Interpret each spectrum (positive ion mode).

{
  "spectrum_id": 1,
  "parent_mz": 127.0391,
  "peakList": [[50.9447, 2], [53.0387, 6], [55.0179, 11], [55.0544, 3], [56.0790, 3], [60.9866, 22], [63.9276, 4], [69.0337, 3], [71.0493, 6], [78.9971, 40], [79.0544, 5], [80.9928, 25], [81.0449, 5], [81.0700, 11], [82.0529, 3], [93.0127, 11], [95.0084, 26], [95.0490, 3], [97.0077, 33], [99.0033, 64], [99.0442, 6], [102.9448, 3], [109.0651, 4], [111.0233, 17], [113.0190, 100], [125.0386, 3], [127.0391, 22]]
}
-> Tentative composition C6H7O3+. Much of the strong signal is not assigned to this ion. The spectrum may be mixed. RT = 9.4 min Collision energy 35.

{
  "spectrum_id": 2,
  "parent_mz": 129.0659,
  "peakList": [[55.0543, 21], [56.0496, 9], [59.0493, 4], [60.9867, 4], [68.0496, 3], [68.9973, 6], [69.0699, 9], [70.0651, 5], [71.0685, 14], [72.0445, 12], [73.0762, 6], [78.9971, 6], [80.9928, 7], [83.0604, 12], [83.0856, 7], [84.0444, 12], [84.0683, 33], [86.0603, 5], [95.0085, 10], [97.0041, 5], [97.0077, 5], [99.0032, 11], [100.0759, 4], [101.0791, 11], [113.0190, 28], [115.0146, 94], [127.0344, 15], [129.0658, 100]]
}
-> Composition C5H9N2O2+; not identified further. The spectrum may be mixed. RT = 9.5 min Collision energy 35.

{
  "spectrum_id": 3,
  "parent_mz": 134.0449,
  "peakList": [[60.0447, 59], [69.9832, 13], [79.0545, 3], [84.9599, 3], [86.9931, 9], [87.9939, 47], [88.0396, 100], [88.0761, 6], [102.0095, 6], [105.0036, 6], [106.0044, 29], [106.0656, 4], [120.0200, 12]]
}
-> Tentative composition C4H8NO4+. The call may need more than this one scan. Estimated probability 0.57. RT = 9.5 min Collision energy 35.
Peak formulas, by exact mass: 88.0396 C3H6NO2+; 60.0447 C2H6NO+
Candidates for C4H7NO4 [M+H]+, with the chance of each: Iminodiacetic acid, O=C(O)CNCC(=O)O: 42%; not listed: 58%

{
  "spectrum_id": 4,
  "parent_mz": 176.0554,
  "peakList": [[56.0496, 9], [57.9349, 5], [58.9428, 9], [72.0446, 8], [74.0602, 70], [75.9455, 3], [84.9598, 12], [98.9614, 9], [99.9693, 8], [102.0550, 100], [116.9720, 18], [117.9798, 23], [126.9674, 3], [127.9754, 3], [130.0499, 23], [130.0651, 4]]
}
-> Tentative composition C6H10NO5+. The call may need more than this one scan. Estimated probability 0.80. RT = 9.6 min Collision energy 35.
Peak formulas, by exact mass: 130.0499 C5H8NO3+; 102.0550 C4H8NO2+; 74.0602 C3H8NO+; 72.0446 C3H6NO+; 56.0496 C3H6N+

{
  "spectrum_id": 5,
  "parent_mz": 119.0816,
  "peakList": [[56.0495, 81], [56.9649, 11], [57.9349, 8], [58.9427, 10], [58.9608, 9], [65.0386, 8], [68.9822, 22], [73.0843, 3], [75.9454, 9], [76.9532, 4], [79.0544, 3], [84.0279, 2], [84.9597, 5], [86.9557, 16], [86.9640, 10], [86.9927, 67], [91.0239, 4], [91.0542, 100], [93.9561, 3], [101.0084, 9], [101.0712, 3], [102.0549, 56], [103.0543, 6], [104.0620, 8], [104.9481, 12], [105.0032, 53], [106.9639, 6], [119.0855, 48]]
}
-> C4H11N2O2+; most likely C4H10N2O2 as [M+H]+. No structure assigned. Much of the strong signal is not assigned to this ion. The spectrum may be mixed. RT = 9.6 min Collision energy 35.

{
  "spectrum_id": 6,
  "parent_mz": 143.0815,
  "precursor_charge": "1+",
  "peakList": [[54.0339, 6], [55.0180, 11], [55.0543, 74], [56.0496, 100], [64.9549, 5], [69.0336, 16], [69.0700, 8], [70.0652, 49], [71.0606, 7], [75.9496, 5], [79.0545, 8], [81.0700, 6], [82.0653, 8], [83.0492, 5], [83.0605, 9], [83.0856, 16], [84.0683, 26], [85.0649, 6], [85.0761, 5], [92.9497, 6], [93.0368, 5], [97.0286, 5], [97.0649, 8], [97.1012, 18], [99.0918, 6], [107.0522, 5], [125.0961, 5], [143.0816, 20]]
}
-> Tentatively 1,5,6,7,8,8a-hexahydro-[1,3]oxazolo[3,4-a]pyrazin-3-one, O=C1OCC2CNCCN12 or a related isomer (C6H10N2O2, [M+H]+). Estimated probability 0.52. RT = 9.6 min Collision energy 35.
Peak formulas, by exact mass: 143.0816 precursor; 99.0918 C5H11N2+; 97.0286 C5H5O2+; 85.0761 C4H9N2+; 85.0649 C5H9O+; 83.0605 C4H7N2+; 83.0492 C5H7O+; 82.0653 C5H8N+; 71.0606 C3H7N2+; 70.0652 C4H8N+; 69.0700 C5H9+; 69.0336 C4H5O+; 56.0496 C3H6N+; 55.0543 C4H7+; 55.0180 C3H3O+; 54.0339 C3H4N+
Candidates for C6H10N2O2 [M+H]+, with the chance of each: 1,5,6,7,8,8a-hexahydro-[1,3]oxazolo[3,4-a]pyrazin-3-one, O=C1OCC2CNCCN12: 41%; not listed: 59%

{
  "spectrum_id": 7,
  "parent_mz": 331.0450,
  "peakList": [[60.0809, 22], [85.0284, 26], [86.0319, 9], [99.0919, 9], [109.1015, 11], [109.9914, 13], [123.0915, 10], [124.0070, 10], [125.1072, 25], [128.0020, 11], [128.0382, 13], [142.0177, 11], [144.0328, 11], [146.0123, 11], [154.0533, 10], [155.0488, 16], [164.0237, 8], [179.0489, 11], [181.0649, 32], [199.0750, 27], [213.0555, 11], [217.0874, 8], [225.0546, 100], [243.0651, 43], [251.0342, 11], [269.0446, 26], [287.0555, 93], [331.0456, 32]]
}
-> Likely calcium adduct ion: CaC10H15N2O8+. Estimated probability 0.71. The spectrum may be mixed. RT = 9.6 min Collision energy 35.

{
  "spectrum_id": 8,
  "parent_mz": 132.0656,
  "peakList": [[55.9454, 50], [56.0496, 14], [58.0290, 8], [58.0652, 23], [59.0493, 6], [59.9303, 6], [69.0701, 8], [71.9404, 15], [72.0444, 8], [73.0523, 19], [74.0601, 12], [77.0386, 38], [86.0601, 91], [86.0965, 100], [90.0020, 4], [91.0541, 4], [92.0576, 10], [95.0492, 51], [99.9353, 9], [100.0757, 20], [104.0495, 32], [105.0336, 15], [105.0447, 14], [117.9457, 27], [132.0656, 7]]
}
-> C5H10NO3+; most likely C5H9NO3 as [M+H]+. No structure assigned. The spectrum may be mixed. RT = 9.7 min Collision energy 35.

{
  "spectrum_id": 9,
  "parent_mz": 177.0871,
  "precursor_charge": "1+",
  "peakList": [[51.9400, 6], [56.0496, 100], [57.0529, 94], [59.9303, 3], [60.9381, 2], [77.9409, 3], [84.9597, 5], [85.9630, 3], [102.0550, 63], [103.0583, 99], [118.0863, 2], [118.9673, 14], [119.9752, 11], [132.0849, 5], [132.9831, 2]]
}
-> [M+H]+ of C6H12N2O4, probably Ethylenediaminediacetic acid, O=C(O)CNCCNCC(=O)O. Much of the strong signal is not assigned to this ion. RT = 9.7 min Collision energy 35.

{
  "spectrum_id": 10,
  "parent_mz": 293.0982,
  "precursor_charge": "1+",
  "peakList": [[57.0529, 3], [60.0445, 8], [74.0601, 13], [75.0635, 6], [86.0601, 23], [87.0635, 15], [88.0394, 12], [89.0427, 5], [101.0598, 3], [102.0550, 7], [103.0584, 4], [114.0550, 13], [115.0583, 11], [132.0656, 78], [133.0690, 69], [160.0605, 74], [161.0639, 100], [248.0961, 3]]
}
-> [M+H]+ of C10H16N2O8, probably EDTA, O=C(O)CN(CCN(CC(=O)O)CC(=O)O)CC(=O)O. Likely class: Carboxylic acids and derivatives. Estimated probability 0.90. RT = 9.7 min Collision energy 35.
Peak formulas, by exact mass: 160.0605 C6H10NO4+ (*CCN(CC(=O)O)CC(=O)O); 132.0656 C5H10NO3+; 114.0550 C5H8NO2+; 102.0550 C4H8NO2+; 88.0394 C3H6NO2+; 86.0601 C4H8NO+; 74.0601 C3H8NO+; 60.0445 C2H6NO+
Candidates for C10H16N2O8 [M+H]+, with the chance of each: EDTA, O=C(O)CN(CCN(CC(=O)O)CC(=O)O)CC(=O)O: 90%; not listed: 10%

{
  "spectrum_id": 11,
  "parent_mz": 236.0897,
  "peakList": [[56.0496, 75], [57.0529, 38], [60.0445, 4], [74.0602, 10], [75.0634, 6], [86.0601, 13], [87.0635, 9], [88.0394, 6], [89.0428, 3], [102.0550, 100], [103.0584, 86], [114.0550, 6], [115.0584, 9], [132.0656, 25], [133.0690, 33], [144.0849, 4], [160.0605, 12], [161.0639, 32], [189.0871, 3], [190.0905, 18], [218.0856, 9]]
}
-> Small ions: 160.0605 C6H10NO4+, 132.0656 C5H10NO3+, 114.0550 C5H8NO2+, 102.0550 C4H8NO2+, 88.0394 C3H6NO2+, 86.0601 C4H8NO+, 74.0602 C3H8NO+, 56.0496 C3H6N+. The spectrum may be mixed. RT = 9.8 min Collision energy 35.

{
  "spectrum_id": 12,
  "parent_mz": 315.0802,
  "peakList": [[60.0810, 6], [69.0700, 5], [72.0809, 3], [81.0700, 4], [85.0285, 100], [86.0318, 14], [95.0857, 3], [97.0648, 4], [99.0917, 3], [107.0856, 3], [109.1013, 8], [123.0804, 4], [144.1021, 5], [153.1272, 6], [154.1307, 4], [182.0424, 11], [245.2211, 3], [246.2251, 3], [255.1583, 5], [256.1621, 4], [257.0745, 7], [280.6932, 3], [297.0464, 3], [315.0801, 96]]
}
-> [M+Na]+ of C10H16N2O8, probably EDTA, O=C(O)CN(CCN(CC(=O)O)CC(=O)O)CC(=O)O. A better scan would help confirm this. Estimated probability 0.75. RT = 9.8 min Collision energy 35.
Peak formulas, by exact mass: 315.0801 precursor; 257.0745 C8H14N2NaO6+; 182.0424 C6H9NNaO4+; 144.1021 C7H14NO2+; 123.0804 C8H11O+; 109.1013 C8H13+; 97.0648 C6H9O+; 85.0285 C4H5O2+; 81.0700 C6H9+; 69.0700 C5H9+; 60.0810 C3H10N+
Candidates for C10H16N2O8 [M+Na]+, with the chance of each: EDTA, O=C(O)CN(CCN(CC(=O)O)CC(=O)O)CC(=O)O: 75%; O=CC(O)N(CCN(CC(=O)O)CC(=O)O)CC(=O)O: 5%; not listed: 20%

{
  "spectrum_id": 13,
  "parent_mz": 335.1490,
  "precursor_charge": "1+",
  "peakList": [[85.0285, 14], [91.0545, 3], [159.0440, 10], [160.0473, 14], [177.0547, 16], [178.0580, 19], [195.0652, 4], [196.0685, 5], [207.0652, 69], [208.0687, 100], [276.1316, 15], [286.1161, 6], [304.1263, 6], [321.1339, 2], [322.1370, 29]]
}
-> Composition C18H23O6+; not identified further. A better scan would help confirm this. Much of the strong signal is not assigned to this ion. RT = 9.8 min Collision energy 35.

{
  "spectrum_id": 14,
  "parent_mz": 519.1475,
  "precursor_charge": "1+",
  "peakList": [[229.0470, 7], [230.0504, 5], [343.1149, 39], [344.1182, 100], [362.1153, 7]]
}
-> Composition C23H28NaO12+; not identified further. Much of the strong signal is not assigned to this ion. RT = 9.8 min Collision energy 35.

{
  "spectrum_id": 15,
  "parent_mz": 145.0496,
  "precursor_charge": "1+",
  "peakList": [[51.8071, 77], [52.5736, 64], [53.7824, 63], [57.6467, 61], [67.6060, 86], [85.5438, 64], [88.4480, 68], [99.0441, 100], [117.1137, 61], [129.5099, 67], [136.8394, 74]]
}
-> Composition C6H9O4+; not identified further. Much of the strong signal is not assigned to this ion. RT = 9.9 min Collision energy 35.

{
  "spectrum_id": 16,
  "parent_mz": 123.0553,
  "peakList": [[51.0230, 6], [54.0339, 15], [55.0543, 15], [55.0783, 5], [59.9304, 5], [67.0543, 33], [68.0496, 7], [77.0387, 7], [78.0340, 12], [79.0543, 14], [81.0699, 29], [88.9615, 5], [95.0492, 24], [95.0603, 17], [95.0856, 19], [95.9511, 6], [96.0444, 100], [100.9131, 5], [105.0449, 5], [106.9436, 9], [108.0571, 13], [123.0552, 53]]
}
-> C6H7N2O+; most likely C6H6N2O as [M+H]+. No structure assigned. Estimated probability 0.82. The spectrum may be mixed. RT = 10.1 min Collision energy 35.
Peak formulas, by exact mass: 123.0552 precursor; 105.0449 C6H5N2+; 96.0444 C5H6NO+; 95.0603 C5H7N2+; 78.0340 C5H4N+; 68.0496 C4H6N+; 67.0543 C5H7+; 55.0543 C4H7+; 54.0339 C3H4N+; 51.0230 C4H3+
Candidates for C6H6N2O [M+H]+, with the chance of each: Picolinamide, NC(=O)c1ccccn1: 13%; not listed: 87%

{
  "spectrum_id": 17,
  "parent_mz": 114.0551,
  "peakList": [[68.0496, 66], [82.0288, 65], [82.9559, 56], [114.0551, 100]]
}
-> C5H8NO2+; most likely C5H7NO2 as [M+H]+. No structure assigned. Estimated probability 0.83. The spectrum may be mixed. RT = 10.1 min Collision energy 35.
Peak formulas, by exact mass: 114.0551 precursor; 82.0288 C4H4NO+; 68.0496 C4H6N+
Candidates for C5H7NO2 [M+H]+, with the chance of each: 4-methylideneazetidine-2-carboxylic acid, C=C1CC(C(=O)O)N1: 12%; 2,5-Dihydro-1H-pyrrole-2-carboxylic acid, O=C(O)C1C=CCN1: 5%; 1-Pyrroline-5-carboxylic acid, O=C(O)C1CCC=N1: 4%; not listed: 79%

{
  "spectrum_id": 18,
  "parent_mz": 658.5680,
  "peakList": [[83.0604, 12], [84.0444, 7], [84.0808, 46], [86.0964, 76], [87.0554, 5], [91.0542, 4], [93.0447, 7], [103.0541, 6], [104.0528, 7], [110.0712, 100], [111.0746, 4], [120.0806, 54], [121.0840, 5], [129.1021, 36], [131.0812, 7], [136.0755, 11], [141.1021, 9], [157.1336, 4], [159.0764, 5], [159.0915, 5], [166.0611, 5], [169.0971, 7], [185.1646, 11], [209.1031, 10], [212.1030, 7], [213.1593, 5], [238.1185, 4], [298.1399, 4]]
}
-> Small ions: 169.0971 C8H13N2O2+, 141.1021 C7H13N2O+, 136.0755 C8H10NO+, 131.0812 C5H11N2O2+, 129.1021 C6H13N2O+, 120.0806 C8H10N+, 110.0712 C5H8N3+, 103.0541 C8H7+, 93.0447 C5H5N2+, 86.0964 C5H12N+, 84.0808 C5H10N+, 84.0444 C4H6NO+, 83.0604 C4H7N2+. RT = 10.1 min Collision energy 35.

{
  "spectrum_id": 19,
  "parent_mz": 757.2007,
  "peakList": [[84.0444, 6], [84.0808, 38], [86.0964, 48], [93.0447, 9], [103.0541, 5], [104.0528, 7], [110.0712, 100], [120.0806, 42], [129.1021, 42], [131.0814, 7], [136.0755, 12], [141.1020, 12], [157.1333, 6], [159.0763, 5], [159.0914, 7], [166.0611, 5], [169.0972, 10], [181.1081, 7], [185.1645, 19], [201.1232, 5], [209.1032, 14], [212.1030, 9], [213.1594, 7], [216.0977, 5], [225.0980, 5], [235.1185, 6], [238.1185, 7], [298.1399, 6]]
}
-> Small ions: 169.0972 C8H13N2O2+, 159.0914 C10H11N2+, 157.1333 C8H17N2O+, 141.1020 C7H13N2O+, 136.0755 C8H10NO+, 131.0814 C5H11N2O2+, 129.1021 C6H13N2O+, 120.0806 C8H10N+, 110.0712 C5H8N3+, 93.0447 C5H5N2+, 86.0964 C5H12N+, 84.0808 C5H10N+, 84.0444 C4H6NO+. The spectrum may be mixed. RT = 10.1 min Collision energy 35.

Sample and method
Instrument: Thermo Orbitrap ID-X tribrid
Study design: Plasma metabolomics of adult COVID-19 patients to find metabolite changes linked to disease severity (non-severe outpatients versus severe hospitalized patients).
This injection: run type: pooled QC; chromatography: Reversed phase; Thermo Accucore C18 (100 2.1mm, 2.6um); material: Blood (plasma)
Dataset: Metabolomics of COVID patients
